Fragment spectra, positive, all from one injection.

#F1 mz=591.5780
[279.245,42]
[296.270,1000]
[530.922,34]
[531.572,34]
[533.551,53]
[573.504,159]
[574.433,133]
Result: Tentative composition C38H75N2O2+. Estimated probability 0.53. Elutes at 1672 s.

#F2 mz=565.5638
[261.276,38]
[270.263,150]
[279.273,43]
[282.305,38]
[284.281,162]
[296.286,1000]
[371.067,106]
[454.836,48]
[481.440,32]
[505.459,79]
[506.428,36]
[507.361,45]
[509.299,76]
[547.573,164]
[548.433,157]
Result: Tentative composition C36H73N2O2+. A better scan would help confirm this. Much of the strong signal is not assigned to this ion. Elutes at 1676 s.

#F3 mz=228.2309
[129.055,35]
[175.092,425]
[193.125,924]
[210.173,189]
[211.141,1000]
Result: Composition C14H30NO+; not identified further. A better scan would help confirm this. Much of the strong signal is not assigned to this ion. Elutes at 1680 s.

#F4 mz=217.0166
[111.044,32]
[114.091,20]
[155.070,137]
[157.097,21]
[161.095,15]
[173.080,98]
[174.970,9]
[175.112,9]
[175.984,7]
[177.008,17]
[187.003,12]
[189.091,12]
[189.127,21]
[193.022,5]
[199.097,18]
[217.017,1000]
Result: Unassigned. Elutes at 1681 s.

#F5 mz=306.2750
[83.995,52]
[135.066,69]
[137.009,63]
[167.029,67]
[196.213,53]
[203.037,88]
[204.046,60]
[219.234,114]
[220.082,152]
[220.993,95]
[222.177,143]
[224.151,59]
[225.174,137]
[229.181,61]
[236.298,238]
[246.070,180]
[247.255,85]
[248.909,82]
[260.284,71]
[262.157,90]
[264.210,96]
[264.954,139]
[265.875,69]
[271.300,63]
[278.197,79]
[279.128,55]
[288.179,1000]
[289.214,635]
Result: Tentative composition C18H37NNaO+. This ion alone may not settle the call. Much of the strong signal is not assigned to this ion. Elutes at 1685 s.

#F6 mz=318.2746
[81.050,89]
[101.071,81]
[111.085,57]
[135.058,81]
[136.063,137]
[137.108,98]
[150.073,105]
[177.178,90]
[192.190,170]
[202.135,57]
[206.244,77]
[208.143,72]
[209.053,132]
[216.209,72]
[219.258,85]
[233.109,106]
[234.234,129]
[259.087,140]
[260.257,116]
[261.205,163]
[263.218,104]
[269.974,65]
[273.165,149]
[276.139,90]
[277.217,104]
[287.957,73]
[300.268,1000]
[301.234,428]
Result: Tentative composition C19H37NNaO+. This ion alone may not settle the call. Elutes at 1688 s.

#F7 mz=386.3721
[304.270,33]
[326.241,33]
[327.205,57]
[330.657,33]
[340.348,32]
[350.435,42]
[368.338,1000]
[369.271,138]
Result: Tentative composition C22H48N3O2+. A better scan would help confirm this. Estimated probability 0.90. Elutes at 1690 s.

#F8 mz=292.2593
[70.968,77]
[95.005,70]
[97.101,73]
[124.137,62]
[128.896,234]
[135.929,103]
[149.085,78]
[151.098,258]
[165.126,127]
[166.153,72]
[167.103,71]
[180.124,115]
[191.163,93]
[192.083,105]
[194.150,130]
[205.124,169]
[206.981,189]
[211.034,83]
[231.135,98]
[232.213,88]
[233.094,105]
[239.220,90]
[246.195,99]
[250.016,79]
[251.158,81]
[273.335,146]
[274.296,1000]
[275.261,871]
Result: Tentative composition C17H35NNaO+. This ion alone may not settle the call. Much of the strong signal is not assigned to this ion. Elutes at 1691 s.

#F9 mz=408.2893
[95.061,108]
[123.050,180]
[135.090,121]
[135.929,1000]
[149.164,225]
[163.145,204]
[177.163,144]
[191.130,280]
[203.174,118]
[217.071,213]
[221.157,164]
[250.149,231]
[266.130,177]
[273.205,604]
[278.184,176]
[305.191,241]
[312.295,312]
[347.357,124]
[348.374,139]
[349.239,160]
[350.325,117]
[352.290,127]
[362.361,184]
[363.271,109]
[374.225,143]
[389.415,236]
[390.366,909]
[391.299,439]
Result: Composition C24H42NO2S+; not identified further. A better scan would help confirm this. Much of the strong signal is not assigned to this ion. Elutes at 1692 s.

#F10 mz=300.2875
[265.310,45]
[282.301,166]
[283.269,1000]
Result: Tentative composition C18H38NO2+. Much of the strong signal is not assigned to this ion. Elutes at 1697 s.

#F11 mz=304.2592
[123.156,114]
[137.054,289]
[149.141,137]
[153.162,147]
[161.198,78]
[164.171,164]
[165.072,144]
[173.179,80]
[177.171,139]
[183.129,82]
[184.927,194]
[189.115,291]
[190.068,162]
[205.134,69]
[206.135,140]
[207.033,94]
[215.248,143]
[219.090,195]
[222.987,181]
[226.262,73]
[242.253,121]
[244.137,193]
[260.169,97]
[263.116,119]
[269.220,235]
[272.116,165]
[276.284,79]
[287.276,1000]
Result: Composition C18H35NNaO+; not identified further. This ion alone may not settle the call. Much of the strong signal is not assigned to this ion. Elutes at 1705 s.

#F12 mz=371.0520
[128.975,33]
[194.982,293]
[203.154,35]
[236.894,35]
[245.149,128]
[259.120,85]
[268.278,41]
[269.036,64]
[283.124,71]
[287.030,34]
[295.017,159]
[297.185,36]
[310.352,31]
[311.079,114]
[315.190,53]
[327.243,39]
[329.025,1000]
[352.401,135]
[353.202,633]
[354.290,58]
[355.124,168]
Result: Reads as metal adduct ion. A better scan would help confirm this. Estimated probability 0.76. Elutes at 1706 s.

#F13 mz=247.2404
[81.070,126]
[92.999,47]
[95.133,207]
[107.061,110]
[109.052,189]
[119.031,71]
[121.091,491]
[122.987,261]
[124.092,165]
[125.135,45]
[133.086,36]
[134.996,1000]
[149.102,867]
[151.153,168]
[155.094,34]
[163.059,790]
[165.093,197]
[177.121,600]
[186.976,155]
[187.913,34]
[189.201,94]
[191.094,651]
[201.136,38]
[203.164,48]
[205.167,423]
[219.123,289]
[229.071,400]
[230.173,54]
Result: Composition C18H31+; not identified further. A better scan would help confirm this. Much of the strong signal is not assigned to this ion. Elutes at 1712 s.

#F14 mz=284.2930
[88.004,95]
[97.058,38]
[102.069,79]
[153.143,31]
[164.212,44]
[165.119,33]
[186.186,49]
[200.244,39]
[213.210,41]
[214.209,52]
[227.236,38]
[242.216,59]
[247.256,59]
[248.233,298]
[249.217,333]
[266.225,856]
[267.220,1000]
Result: Tentative composition C18H38NO+. Much of the strong signal is not assigned to this ion. Elutes at 1714 s.

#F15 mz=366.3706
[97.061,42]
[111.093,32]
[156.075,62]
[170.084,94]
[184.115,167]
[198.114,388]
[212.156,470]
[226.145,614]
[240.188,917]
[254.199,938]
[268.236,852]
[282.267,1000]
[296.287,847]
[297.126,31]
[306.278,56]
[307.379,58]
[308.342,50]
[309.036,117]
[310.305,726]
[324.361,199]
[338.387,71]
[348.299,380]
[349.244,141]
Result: Composition C24H48NO+; not identified further. A better scan would help confirm this. Much of the strong signal is not assigned to this ion. Elutes at 1716 s.

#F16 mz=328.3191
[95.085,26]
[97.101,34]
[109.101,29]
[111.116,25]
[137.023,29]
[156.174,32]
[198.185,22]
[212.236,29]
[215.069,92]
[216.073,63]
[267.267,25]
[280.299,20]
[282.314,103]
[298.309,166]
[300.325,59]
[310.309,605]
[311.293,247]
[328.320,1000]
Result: Tentatively NAE 18:0, CCCCCCCCCCCCCCCCCC(=O)NCCO or a related isomer (C20H41NO2, [M+H]+). Likely class: Organonitrogen compounds. Estimated probability 0.69. Elutes at 1720 s.
Chance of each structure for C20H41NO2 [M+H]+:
0.69 NAE 18:0, CCCCCCCCCCCCCCCCCC(=O)NCCO
0.31 something else
Assigned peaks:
328.320 precursor
311.293 C20H39O2+ loss of NH3
310.309 C20H40NO+ loss of H2O
300.325 C19H42NO+ loss of CO
298.309 C19H40NO+ loss of CH2O
282.314 C19H40N+ loss of CH2O2
267.267 C18H35O+ loss of C2H7NO
212.236 C14H30N+
156.174 C10H22N+
111.116 C8H15+
109.101 C8H13+
97.101 C7H13+
95.085 C7H11+

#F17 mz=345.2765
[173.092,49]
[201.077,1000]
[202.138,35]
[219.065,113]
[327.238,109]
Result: Composition C23H37O2+; not identified further. A better scan would help confirm this. Much of the strong signal is not assigned to this ion. Elutes at 1727 s.

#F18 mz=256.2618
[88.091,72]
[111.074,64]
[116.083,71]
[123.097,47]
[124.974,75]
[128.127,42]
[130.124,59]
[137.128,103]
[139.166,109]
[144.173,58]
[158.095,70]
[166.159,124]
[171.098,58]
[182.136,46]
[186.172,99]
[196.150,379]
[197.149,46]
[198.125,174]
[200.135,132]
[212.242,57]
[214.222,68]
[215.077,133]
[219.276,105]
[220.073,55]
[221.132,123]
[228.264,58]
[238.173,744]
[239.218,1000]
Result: Tentative composition C16H34NO+. Much of the strong signal is not assigned to this ion. Elutes at 1732 s.

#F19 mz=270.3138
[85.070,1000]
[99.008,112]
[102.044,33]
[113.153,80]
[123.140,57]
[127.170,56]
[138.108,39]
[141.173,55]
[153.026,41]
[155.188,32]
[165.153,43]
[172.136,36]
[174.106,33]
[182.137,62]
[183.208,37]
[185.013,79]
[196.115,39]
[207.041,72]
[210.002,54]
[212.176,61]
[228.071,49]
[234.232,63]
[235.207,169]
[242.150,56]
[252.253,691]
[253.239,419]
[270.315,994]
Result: Tentative composition C18H40N+. Much of the strong signal is not assigned to this ion. Elutes at 1733 s.

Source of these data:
Organism: Homo sapiens
Instrument: LTQ Orbitrap Velos
Method: lipidomics, positive mode
Time: 18 hours
Material: Calu-3 2B4 cells
Treatment: mock infection
Data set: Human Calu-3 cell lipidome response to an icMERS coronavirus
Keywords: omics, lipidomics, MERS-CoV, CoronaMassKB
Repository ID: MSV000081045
